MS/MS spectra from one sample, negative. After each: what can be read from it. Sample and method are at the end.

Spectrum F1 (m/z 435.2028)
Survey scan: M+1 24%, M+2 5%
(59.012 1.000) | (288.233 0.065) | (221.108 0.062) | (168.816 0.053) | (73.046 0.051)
Best ion formula, uncertain: C23H31O8-. This scan alone may not settle the call. Observed at 4.0 min.

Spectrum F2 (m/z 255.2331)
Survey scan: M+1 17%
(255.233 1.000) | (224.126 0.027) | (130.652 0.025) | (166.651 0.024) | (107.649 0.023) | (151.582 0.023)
Best ion formula, uncertain: C16H31O2-. This scan alone may not settle the call. Observed at 3.8 min.

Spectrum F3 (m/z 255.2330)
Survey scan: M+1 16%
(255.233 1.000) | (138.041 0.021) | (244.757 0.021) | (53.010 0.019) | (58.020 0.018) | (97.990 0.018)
Best ion formula, uncertain: C16H31O2-. Observed at 4.6 min.

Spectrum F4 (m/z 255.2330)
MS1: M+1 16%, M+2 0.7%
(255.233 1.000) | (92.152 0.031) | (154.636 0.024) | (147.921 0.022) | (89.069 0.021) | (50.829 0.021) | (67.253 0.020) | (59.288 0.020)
Ion formula C16H31O2-; adduct and structure open. This scan alone may not settle the call. Observed at 3.2 min.

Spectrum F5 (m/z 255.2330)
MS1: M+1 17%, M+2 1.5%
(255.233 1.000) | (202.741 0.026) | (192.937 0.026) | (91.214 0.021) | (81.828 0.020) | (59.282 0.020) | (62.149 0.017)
Best ion formula, uncertain: C16H31O2-. This scan alone may not settle the call. Observed at 4.3 min.

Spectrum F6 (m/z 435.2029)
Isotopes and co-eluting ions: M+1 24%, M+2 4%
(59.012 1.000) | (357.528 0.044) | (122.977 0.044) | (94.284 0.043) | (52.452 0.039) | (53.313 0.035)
Best ion formula, uncertain: C23H31O8-. This scan alone may not settle the call. Observed at 4.7 min.

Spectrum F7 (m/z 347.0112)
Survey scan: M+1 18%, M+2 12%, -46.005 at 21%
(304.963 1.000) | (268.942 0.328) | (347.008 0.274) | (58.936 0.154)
Likely inorganic or metal-containing ion. This scan alone may not settle the call. Confidence 0.78. Observed at 3.0 min.

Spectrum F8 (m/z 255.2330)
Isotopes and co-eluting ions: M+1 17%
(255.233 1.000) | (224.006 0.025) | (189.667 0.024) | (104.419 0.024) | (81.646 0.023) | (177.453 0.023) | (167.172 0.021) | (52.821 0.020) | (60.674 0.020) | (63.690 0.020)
Best ion formula, uncertain: C16H31O2-. This scan alone may not settle the call. Observed at 4.0 min.

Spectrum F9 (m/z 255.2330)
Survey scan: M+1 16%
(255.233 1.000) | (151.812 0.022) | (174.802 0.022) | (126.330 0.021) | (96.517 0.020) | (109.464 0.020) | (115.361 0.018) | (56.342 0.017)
Best ion formula, uncertain: C16H31O2-. This scan alone may not settle the call. Observed at 3.3 min.

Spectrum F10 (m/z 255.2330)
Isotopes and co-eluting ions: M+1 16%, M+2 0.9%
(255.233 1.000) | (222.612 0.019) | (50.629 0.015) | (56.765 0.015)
Best ion formula, uncertain: C16H31O2-. This scan alone may not settle the call. Observed at 4.9 min.

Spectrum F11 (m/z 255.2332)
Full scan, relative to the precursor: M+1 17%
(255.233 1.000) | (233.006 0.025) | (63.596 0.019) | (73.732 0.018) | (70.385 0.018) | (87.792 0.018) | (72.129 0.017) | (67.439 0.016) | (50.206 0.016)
Best ion formula, uncertain: C16H31O2-. This scan alone may not settle the call. Observed at 4.7 min.

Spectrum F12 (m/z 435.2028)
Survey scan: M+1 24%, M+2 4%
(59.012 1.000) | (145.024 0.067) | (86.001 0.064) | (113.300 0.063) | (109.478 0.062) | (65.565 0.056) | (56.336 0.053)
Best ion formula, uncertain: C23H31O8-. This scan alone may not settle the call. Observed at 3.8 min.

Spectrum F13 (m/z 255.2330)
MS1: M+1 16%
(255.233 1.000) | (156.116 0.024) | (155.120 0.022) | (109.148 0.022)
Ion formula C16H31O2-; adduct and structure open. Observed at 4.2 min.

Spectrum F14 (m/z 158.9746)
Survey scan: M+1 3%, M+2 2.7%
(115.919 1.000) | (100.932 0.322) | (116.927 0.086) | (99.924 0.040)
Likely inorganic or metal-containing ion. Confidence 0.80. Observed at 4.8 min.

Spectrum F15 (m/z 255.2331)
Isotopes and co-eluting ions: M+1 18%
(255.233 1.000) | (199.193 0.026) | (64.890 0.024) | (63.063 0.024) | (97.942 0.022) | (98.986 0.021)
Ion formula C16H31O2-; adduct and structure open. Observed at 3.5 min.

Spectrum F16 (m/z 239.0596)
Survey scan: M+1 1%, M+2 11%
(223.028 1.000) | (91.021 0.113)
Tentative formulas, best first: C11H12ClN2O2-, score 0.17. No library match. Observed at 4.8 min.

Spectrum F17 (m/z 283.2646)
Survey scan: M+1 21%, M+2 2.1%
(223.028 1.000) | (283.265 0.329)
Best ion formula, uncertain: C18H35O2-. Some main peaks are unassigned, so the spectrum may be mixed. Observed at 4.5 min.

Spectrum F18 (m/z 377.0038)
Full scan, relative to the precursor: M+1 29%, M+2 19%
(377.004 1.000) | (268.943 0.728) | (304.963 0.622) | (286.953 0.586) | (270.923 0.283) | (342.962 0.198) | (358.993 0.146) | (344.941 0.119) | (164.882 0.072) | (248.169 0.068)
Likely inorganic or metal-containing ion. Confidence 0.80. Observed at 3.0 min.

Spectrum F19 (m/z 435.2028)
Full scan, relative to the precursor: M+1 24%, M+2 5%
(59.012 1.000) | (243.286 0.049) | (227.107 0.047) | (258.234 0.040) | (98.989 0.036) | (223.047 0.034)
Ion formula C23H31O8-; adduct and structure open. This scan alone may not settle the call. Observed at 4.4 min.

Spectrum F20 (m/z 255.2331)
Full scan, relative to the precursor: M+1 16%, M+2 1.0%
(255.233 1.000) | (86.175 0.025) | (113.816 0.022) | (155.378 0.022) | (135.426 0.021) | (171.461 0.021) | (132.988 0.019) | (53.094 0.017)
Ion formula C16H31O2-; adduct and structure open. This scan alone may not settle the call. Observed at 4.5 min.

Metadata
Organism: Homo sapiens
Instrument: Thermo Scientific Q Exactive Orbitrap
Run details: clinical group: secondary progressive multiple sclerosis; method: lipidomics negative mode; material: cerebrospinal fluid; time: 1 month after transplantation; treatment: intracerebroventricular transplantation of allogeneic neural stem cells; time group: FU1
Data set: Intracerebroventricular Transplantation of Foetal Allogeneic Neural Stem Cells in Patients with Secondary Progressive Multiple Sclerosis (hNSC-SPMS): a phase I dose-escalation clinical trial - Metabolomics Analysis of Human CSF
